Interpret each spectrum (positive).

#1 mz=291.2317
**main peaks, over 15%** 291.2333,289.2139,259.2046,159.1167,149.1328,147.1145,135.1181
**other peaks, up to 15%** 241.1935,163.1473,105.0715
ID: A weak lead: FA 18:4 methyl ester, C19H30O2, [M+H]+. RT 405 s.
Peak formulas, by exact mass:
149.1328 C11H17+ (loss of C8H14O2)
159.1167 C12H15+ (loss of C7H16O2)
163.1473 C12H19+ (loss of C7H12O2)
241.1935 C18H25+ (loss of CH6O2)
259.2046 C18H27O+ (loss of CH4O)
291.2333 C19H31O2+ (precursor)

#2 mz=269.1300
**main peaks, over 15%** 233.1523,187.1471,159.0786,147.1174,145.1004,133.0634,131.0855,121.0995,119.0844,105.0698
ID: C15H22ClO2+; most likely C15H21ClO2 as [M+H]+. No structure assigned. RT 342 s.
Ranked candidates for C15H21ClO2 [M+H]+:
Coibacin D, CC(=CCl)CC=CCCCCC1CC=CC(=O)O1 (0.10)
1alpha-chloro-2beta-hydroxyeremophil-7(11),9-dien-8-one, CC(C)=C1CC2(C)C(=CC1=O)C(Cl)C(O)CC2C (0.04)
other (0.86)
Peak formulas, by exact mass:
105.0698 C8H9+ (loss of C7H13ClO2)
119.0844 C9H11+ (loss of C6H11ClO2)
131.0855 C10H11+ (loss of C5H11ClO2)
145.1004 C11H13+ (loss of C4H9ClO2)
147.1174 C11H15+ (loss of C4H7ClO2)
187.1471 C14H19+ (loss of CH3ClO2)
233.1523 C15H21O2+ (loss of HCl)

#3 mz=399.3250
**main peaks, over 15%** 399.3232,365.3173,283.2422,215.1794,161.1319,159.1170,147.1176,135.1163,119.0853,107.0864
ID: Ion formula probably C27H43O2+. RT 472 s.
Peak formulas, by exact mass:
107.0864 C8H11+
119.0853 C9H11+
135.1163 C10H15+
147.1176 C11H15+
159.1170 C12H15+
161.1319 C12H17+
215.1794 C16H23+ (loss of C11H20O2)
283.2422 C21H31+ (loss of C6H12O2)
399.3232 C27H43O2+ (precursor)

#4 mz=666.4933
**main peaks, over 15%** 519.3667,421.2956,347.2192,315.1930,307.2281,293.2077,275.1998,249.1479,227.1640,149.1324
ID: Fragments with one fitting formula: 149.1324 C11H17+. RT 544 s.

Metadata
Organism or sample type: Cyanobacteria
Instrument: maXis
Data set: Cyanobacteria Plate 32 33 34
Tags: cyanobacterial extracts
Accession: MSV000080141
